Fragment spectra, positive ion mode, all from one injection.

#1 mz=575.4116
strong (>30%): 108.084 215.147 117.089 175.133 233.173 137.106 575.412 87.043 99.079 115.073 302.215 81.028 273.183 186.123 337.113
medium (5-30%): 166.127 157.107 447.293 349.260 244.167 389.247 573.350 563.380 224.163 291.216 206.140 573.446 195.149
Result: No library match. No formula scored well. Low-mass fragments fit 157.107 C6H13N4O+, 137.106 C8H13N2+, 87.043 C4H7O2+. Retention time: 551 s.

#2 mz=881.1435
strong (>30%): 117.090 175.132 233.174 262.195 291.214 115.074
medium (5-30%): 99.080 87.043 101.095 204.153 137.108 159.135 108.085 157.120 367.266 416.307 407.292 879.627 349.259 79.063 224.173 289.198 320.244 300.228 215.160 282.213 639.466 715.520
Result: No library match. No formula scored well. Low-mass fragments fit 117.090 C6H13O2+, 101.095 C6H13O+, 99.080 C6H11O+, 87.043 C4H7O2+. Retention time: 560 s.

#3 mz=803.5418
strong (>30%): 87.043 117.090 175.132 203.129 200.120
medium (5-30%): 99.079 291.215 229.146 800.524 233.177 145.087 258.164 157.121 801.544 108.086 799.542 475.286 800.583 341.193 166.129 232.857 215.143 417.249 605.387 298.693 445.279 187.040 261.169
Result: Ion formula probably C48H76NaO8+. This scan alone may not settle the call. Estimated probability 0.75. Retention time: 545 s.
Peak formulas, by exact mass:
87.043: C4H7O2+
99.079: C6H11O+
117.090: C6H13O2+
157.121: C9H17O2+
175.132: C9H19O3+
291.215: C15H31O5+
341.193: C18H29O6+

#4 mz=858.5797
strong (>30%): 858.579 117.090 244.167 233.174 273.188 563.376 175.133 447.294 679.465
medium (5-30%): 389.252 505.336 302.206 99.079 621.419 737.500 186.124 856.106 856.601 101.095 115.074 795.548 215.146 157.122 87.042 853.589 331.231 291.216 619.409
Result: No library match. No formula scored well. Low-mass fragments fit 117.090 C6H13O2+, 115.074 C6H11O2+. Retention time: 553 s.

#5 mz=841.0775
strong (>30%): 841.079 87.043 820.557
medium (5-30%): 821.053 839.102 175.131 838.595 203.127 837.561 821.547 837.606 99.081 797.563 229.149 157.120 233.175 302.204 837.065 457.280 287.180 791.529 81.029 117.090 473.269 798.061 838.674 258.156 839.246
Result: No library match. No formula scored well. Low-mass fragments fit 117.090 C6H13O2+, 87.043 C4H7O2+. Retention time: 551 s.

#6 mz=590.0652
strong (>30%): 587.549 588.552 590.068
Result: Likely inorganic or metal-containing ion. This scan alone may not settle the call. Estimated probability 0.78. Retention time: 548 s.

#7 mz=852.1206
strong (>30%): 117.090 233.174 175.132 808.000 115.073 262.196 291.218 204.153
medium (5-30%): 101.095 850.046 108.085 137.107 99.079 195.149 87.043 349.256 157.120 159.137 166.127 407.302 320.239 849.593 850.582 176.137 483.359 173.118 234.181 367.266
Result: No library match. No formula scored well. Low-mass fragments fit 159.137 C9H19O2+, 137.107 C8H13N2+, 117.090 C6H13O2+, 101.095 C6H13O+, 87.043 C4H7O2+. Retention time: 549 s.

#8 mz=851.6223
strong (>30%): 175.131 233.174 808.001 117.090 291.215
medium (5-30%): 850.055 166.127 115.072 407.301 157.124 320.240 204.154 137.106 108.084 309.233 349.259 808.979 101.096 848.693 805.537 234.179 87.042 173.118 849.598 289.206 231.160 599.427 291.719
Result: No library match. No formula scored well. Low-mass fragments fit 137.106 C8H13N2+, 117.090 C6H13O2+. Retention time: 547 s.

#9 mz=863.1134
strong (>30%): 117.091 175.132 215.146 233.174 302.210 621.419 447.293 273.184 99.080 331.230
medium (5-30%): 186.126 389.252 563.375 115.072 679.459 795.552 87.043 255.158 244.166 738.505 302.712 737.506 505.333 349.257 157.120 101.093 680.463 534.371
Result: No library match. No formula scored well. Low-mass fragments fit 117.091 C6H13O2+, 87.043 C4H7O2+. Retention time: 546 s.

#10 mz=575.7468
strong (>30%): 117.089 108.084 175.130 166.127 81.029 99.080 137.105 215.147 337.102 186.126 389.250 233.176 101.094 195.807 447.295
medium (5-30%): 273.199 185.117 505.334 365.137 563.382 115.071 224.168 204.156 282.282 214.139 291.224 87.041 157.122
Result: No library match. No formula scored well. Low-mass fragments fit 99.080 C6H11O+. Retention time: 552 s.

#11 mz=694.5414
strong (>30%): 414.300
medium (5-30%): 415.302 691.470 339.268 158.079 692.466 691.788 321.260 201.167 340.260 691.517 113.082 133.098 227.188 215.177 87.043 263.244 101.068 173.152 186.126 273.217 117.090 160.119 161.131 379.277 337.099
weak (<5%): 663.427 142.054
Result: Ion formula probably C44H72NO5+. This scan alone may not settle the call. Retention time: 554 s.

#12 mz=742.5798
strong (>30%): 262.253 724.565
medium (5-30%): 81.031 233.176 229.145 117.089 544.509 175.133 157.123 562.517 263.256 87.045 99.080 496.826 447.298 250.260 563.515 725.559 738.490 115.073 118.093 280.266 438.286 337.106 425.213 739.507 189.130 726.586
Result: The ion is C42H80NO9+. This scan alone may not settle the call. Retention time: 544 s.

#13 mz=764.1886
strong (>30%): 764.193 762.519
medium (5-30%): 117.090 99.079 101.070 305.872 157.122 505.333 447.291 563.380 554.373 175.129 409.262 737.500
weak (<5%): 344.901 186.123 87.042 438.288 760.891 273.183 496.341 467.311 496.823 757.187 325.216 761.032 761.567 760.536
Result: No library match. No formula scored well. Low-mass fragments fit 101.070 C4H9N2O+, 99.079 C6H11O+. Retention time: 558 s.

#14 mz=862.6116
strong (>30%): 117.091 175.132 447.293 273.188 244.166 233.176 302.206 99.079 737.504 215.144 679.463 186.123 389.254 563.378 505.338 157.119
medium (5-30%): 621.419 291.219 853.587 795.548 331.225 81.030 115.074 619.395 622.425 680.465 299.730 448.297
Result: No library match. No formula scored well. Low-mass fragments fit 99.079 C6H11O+. Retention time: 547 s.

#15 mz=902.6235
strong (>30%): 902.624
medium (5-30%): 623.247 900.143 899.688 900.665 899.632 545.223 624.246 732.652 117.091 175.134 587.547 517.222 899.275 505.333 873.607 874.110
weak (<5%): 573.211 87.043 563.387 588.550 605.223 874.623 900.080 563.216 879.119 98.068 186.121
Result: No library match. No formula scored well. Mass differences fit CO to 874.623. Low-mass fragments fit 117.091 C6H13O2+. Retention time: 555 s.

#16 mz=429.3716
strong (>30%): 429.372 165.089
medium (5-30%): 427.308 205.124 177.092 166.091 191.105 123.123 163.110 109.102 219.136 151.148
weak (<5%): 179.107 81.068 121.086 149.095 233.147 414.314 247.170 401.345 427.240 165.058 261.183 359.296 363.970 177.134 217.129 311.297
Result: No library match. No formula scored well. Low-mass fragments fit 151.148 C11H19+, 149.095 C10H13O+. Retention time: 545 s.

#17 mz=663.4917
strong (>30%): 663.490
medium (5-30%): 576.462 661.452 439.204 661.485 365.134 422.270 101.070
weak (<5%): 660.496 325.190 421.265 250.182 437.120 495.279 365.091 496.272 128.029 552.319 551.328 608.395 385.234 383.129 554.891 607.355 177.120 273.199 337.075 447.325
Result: Ion formula probably C36H68N2NaO7+. This scan alone may not settle the call. Retention time: 553 s.

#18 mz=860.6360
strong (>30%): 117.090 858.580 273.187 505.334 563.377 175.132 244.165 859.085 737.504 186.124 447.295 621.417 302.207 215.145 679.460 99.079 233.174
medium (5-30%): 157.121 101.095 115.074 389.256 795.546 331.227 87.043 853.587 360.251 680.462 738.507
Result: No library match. No formula scored well. Low-mass fragments fit 157.121 C9H17O2+, 117.090 C6H13O2+. Retention time: 550 s.

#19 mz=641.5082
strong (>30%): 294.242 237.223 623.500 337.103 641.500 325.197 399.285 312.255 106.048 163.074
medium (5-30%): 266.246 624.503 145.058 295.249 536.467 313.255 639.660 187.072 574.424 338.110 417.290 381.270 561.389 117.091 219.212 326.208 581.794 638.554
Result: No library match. No formula scored well. Low-mass fragments fit 117.091 C6H13O2+. Retention time: 552 s.

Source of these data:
Species: Homo sapiens
Acquired on: maXis
Run details: material: feces
Data set: Danone fermentation study
Repository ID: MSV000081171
